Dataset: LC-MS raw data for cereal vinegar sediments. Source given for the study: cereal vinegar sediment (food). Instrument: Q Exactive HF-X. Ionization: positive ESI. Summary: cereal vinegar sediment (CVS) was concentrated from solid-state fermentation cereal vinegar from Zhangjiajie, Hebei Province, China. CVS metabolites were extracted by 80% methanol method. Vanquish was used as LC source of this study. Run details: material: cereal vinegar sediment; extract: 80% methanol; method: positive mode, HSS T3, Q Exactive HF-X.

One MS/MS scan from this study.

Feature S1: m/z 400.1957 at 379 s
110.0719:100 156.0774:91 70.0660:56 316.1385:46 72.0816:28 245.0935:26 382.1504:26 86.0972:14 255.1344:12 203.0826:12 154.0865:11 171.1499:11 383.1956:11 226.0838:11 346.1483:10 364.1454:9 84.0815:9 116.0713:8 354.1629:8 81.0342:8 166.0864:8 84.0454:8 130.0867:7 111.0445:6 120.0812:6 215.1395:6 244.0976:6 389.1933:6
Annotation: By mass alone: 156.0774 C6H10N3O2+, 110.0719 C5H8N3+, 70.0660 C4H8N+. Commonly read as 110.0719 (histidine immonium), 70.0660 (proline immonium), though other structures fit.
